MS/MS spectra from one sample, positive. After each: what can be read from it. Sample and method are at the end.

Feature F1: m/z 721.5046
59.062:100 439.202:43[C26H32O4P+] 495.264:198[C30H40O4P+] 551.326:232[C34H48O4P+] 580.535:58 607.387:311[C38H56O4P+] 663.451:694[C42H64O4P+ (loss of C2H6N2)] 680.477:36[C42H67NO4P+ (loss of C2H3N)] 708.507:187 721.504:999[C44H70N2O4P+ precursor]
Assignment: Ion formula probably C44H70N2O4P+. Another ion of the same compound would help confirm this. Retention time: 461 s.

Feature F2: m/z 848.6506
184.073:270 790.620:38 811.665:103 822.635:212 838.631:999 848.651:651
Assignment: Ion formula probably C50H91NO7P+. This scan alone may not settle the call. Retention time: 462 s.

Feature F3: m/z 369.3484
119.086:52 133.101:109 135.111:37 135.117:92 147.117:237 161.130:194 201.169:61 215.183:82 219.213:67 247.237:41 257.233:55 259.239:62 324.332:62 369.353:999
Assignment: Ion formula probably C27H45+. May be an in-source fragment. Retention time: 466 s.

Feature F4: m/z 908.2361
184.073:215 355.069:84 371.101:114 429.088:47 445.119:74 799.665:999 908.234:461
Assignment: Reads as siloxane background ion. This scan alone may not settle the call. Retention time: 472 s.

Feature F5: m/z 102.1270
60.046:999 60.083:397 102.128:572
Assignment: Ion formula probably C6H16N+. Some main peaks are unassigned, so the spectrum may be mixed. Retention time: 473 s.

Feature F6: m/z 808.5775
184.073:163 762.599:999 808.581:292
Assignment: Ion formula probably C44H84NNaO8P+. This scan alone may not settle the call. Retention time: 474 s.

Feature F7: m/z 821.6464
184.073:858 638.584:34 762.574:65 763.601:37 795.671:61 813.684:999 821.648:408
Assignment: Ion formula probably C46H91N2NaO6P+. Retention time: 474 s.

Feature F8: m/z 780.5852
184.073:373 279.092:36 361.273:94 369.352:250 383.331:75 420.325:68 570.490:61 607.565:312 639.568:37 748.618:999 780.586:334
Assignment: Ion formula probably C45H83NO7P+. This scan alone may not settle the call. Retention time: 476 s.

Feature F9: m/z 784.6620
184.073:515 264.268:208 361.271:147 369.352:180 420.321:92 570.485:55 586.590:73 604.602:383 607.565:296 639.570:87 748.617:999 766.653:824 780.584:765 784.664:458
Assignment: Losses from the precursor: H2O to 766.653, C6H12O6 to 604.602. Retention time: 476 s.

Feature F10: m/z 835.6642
184.073:13 626.584:13 652.601:66 750.578:25[C42H82NNaO6P+ (loss of C5H11N)] 761.589:6[C43H83N2NaO5P+ (loss of C4H10O)] 776.594:142[C44H84NNaO6P+ (loss of C3H9N)] 787.665:24 802.635:7 809.651:110 816.616:8 816.694:142 819.610:7 819.692:38 835.667:999[C47H93N2NaO6P+ precursor]
Assignment: Composition C47H93N2NaO6P+; not identified further. Likely class: Sphingolipids. Retention time: 477 s.

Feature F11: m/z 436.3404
149.023:999[C8H5O3+] 167.032:115 191.069:35 209.080:33 279.159:56[C16H23O4+] 369.352:65 391.282:130[C24H39O4+ (loss of C2H7N)]
Assignment: Ion C26H46NO4+, likely [M+NH4]+ of C26H42O4; structure open. Likely class: Benzene and substituted derivatives. This scan alone may not settle the call. Retention time: 484 s.

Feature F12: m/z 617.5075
149.023:94 167.031:48[C6H8NaO4+] 209.082:46 224.234:32 233.231:35 236.237:190 264.267:47 279.160:36 369.350:999 391.281:173[C22H40NaO4+] 558.488:60 558.559:37 576.570:320 617.510:249[C37H70NaO5+ precursor]
Assignment: Ion formula probably C37H70NaO5+. Retention time: 484 s.

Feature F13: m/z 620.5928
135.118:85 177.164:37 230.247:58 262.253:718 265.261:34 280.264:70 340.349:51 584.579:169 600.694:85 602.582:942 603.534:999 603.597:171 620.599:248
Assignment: Composition C40H78NO3+; not identified further. Retention time: 488 s.

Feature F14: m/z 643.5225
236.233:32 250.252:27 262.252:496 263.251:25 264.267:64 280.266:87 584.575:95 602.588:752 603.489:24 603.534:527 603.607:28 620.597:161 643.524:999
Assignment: Ion formula probably C39H72NaO5+. Another ion of the same compound would help confirm this. Retention time: 489 s.

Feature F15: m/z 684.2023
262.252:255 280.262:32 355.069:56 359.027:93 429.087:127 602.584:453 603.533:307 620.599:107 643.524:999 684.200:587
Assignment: Reads as siloxane background ion. This scan alone may not settle the call. Retention time: 489 s.

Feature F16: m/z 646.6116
149.059:161[C9H9O2+] 163.111:57[C11H15O+] 167.069:50[C9H11O3+] 219.174:37 262.252:215[C18H32N+] 264.268:185[C18H34N+] 419.351:746[C27H47O3+] 475.413:999[C31H55O3+] 531.478:89[C35H63O3+] 548.501:638[C35H66NO3+ (loss of C7H14)] 610.590:71[C42H76NO+ (loss of 2 H2O)] 628.601:731[C42H78NO2+ (loss of H2O)] 646.608:216[C42H80NO3+ precursor]
Assignment: Ion formula probably C42H80NO3+. Retention time: 492 s.

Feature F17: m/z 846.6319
184.073:80[C5H15NO4P+] 262.253:29[C18H32N+] 264.267:27[C18H34N+] 419.352:36[C27H47O3+] 475.411:62[C31H55O3+] 548.501:46[C35H66NO3+] 628.600:245[C42H78NO2+] 646.609:54 663.568:34 679.580:73 787.559:169[C47H80O7P+ (loss of C3H9N)] 788.614:147 788.668:108 846.634:999[C50H89NO7P+ precursor]
Assignment: Ion formula probably C50H89NO7P+. This scan alone may not settle the call. Retention time: 493 s.

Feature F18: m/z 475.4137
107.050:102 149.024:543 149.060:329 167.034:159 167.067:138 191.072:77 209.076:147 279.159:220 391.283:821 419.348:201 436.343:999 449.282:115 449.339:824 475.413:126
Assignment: Composition C31H55O3+; not identified further. This scan alone may not settle the call. Some main peaks are unassigned, so the spectrum may be mixed. Retention time: 495 s.

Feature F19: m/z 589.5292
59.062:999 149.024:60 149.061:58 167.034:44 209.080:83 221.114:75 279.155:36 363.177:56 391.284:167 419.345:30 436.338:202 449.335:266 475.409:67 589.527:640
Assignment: Composition C37H69N2O3+; not identified further. Another ion of the same compound would help confirm this. Some main peaks are unassigned, so the spectrum may be mixed. Retention time: 495 s.

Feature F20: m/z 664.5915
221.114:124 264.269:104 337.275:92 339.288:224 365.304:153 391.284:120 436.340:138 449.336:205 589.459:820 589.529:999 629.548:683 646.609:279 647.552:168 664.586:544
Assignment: Ion formula probably C41H78NO5+. This scan alone may not settle the call. Some main peaks are unassigned, so the spectrum may be mixed. Retention time: 496 s.

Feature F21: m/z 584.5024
135.118:104[C10H15+] 147.117:97[C11H15+] 149.062:62 159.115:163 161.135:115 173.132:63[C13H17+] 179.177:80 181.124:67 233.243:82 243.212:59[C18H27+] 369.351:999[C27H45+] 531.298:55 549.487:56 584.498:302[C38H66NO3+ precursor]
Assignment: Ion formula probably C38H66NO3+. Retention time: 496 s.

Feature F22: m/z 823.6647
184.073:10 640.598:78 736.591:7 764.591:173[C43H84NNaO6P+ (loss of C3H9N)] 782.568:116 823.664:999[C46H93N2NaO6P+ precursor]
Assignment: Ion C46H93N2NaO6P+, likely [M+Na]+ of C46H93N2O6P; structure open. Likely class: Sphingolipids. Retention time: 498 s.

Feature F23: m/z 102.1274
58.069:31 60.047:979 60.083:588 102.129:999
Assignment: Ion formula probably C6H16N+. Some main peaks are unassigned, so the spectrum may be mixed. Retention time: 499 s.

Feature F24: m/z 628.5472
149.024:999[C8H5O3+] 167.034:135[C8H7O4+] 191.071:48[C11H11O3+] 209.081:46[C11H13O4+] 279.159:95[C16H23O4+] 355.283:57[C21H39O4+] 391.284:221 439.379:41[C27H51O4+] 467.409:72[C29H55O4+] 628.554:107[C37H74NO6+ precursor]
Assignment: Ion formula probably C37H74NO6+. Retention time: 499 s.

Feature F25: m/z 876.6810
184.074:126[C5H15NO4P+] 801.683:122 859.684:20[C52H94NO6P+•] 873.870:7 876.683:999[C52H95NO7P+ precursor]
Assignment: Tentatively the lipid PC O-44:6 (C52H94NO7P, [M+H]+). Retention time: 501 s.

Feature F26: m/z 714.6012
147.117:36 149.060:55[C9H9O2+] 161.132:34 369.352:999[C27H45+] 419.352:404[C27H47O3+] 475.415:484[C31H55O3+] 531.477:49[C35H63O3+] 548.504:313[C35H66NO3+] 714.602:505[C45H80NO5+ precursor]
Assignment: Ion formula probably C45H80NO5+. Another ion of the same compound would help confirm this. Retention time: 502 s.

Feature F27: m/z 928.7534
369.352:114[C27H45+] 575.503:25[C37H67O4+] 599.501:60[C39H67O4+] 601.515:40[C39H69O4+] 611.465:62[C39H63O5+] 613.481:103[C39H65O5+] 615.503:24 714.602:126[C45H80NO5+] 753.612:246[C44H83NO8+•] 769.594:41[C48H81O7+] 875.709:75[C57H95O6+ (loss of 2 H2O + NH3)] 893.721:205[C57H97O7+ (loss of H2O + NH3)] 911.728:46[C57H99O8+ (loss of NH3)] 928.755:999[C57H102NO8+ precursor]
Assignment: Ion formula probably C57H102NO8+. Retention time: 503 s.

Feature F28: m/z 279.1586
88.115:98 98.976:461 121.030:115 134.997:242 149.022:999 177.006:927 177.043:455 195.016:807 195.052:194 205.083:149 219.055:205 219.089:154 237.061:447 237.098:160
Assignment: Ion C16H23O4+, likely [M+H]+ of C16H22O4; structure open. Some main peaks are unassigned, so the spectrum may be mixed. Retention time: 504 s.

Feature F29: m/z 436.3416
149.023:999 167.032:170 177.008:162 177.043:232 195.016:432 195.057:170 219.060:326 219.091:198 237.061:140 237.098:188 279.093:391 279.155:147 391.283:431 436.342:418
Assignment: Composition C26H46NO4+; not identified further. This scan alone may not settle the call. Retention time: 504 s.

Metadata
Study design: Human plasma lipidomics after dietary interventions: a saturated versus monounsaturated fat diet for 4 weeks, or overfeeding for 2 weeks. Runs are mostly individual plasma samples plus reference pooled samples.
This injection: run type: pooled QC
Dataset: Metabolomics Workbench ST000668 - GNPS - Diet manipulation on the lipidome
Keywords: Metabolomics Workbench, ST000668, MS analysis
